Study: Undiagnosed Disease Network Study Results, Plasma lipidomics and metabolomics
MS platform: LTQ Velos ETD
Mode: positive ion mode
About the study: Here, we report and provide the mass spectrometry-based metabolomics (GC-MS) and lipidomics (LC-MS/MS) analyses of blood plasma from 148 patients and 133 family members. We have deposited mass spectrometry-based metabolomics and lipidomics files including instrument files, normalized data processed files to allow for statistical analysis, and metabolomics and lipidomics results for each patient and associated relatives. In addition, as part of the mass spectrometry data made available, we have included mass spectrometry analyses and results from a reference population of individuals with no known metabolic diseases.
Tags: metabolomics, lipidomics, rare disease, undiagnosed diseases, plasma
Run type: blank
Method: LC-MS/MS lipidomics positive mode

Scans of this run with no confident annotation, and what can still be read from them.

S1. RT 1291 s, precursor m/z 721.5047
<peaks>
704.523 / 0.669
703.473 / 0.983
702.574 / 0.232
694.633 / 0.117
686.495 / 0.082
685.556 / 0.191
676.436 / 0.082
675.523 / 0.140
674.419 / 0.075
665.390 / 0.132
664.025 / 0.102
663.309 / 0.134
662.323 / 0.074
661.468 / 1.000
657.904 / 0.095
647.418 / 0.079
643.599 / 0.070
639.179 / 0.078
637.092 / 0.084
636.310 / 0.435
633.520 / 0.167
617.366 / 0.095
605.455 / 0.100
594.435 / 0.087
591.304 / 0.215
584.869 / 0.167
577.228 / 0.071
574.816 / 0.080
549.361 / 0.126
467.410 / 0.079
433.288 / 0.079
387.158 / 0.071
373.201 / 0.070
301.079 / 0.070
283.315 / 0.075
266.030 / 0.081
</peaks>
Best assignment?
Ion formula probably C38H73O12+. This scan alone may not settle the call.

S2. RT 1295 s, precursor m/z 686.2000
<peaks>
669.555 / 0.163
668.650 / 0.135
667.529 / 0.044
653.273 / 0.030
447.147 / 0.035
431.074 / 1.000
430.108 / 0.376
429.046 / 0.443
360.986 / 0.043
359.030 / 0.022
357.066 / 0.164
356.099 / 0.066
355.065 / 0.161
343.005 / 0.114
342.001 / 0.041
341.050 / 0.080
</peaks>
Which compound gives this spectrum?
Reads as siloxane background ion. This scan alone may not settle the call.

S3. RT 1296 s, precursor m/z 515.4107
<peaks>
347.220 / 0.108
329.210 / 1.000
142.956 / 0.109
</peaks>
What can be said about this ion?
Ion formula probably C33H55O4+.
Peak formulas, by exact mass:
329.210 C21H29O3+ (loss of C12H26O)
347.220 C21H31O4+ (loss of C12H24)

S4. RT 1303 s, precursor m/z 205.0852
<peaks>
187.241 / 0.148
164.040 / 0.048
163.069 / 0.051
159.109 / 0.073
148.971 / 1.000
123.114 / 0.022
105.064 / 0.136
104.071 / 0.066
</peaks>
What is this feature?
Ion formula probably C12H13O3+. This scan alone may not settle the call. Much of the strong signal is not assigned to this ion.

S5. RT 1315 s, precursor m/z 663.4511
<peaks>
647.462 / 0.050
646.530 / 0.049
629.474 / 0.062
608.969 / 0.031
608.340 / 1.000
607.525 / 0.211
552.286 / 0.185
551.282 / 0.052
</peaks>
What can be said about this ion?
Composition C42H64O4P+; not identified further. This scan alone may not settle the call. Much of the strong signal is not assigned to this ion.

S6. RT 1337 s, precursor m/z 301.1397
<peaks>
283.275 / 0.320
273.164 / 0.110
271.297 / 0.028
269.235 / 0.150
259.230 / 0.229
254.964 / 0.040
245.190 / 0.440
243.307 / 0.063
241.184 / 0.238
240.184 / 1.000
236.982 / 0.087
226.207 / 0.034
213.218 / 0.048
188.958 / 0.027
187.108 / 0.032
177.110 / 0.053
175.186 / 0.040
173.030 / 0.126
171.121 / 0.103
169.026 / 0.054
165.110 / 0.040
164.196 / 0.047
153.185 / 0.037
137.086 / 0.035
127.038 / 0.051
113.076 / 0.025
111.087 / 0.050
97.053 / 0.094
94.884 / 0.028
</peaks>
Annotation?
Composition C16H22NaO4+; not identified further. This ion alone may not settle the call.

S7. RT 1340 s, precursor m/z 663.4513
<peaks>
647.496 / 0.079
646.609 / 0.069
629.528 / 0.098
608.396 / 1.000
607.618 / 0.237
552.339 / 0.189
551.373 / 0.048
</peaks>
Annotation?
Likely Tris(2,4-di-tert-butylphenyl)phosphate, CC(C)(C)c1ccc(OP(=O)(Oc2ccc(C(C)(C)C)cc2C(C)(C)C)Oc2ccc(C(C)(C)C)cc2C(C)(C)C)c(C(C)(C)C)c1 (C42H63O4P, [M+H]+). Likely class: Organic phosphoric acids and derivatives. This scan alone may not settle the call.
Candidates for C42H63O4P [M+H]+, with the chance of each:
0.77 Tris(2,4-di-tert-butylphenyl)phosphate, CC(C)(C)c1ccc(OP(=O)(Oc2ccc(C(C)(C)C)cc2C(C)(C)C)Oc2ccc(C(C)(C)C)cc2C(C)(C)C)c(C(C)(C)C)c1
0.23 something else
Peak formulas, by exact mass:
552.339 C34H49O4P+•
608.396 C38H57O4P+•

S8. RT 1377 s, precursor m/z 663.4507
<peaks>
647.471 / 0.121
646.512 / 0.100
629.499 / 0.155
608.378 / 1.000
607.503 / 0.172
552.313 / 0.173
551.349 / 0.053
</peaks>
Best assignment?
Composition C42H64O4P+; not identified further. This scan alone may not settle the call. Much of the strong signal is not assigned to this ion.
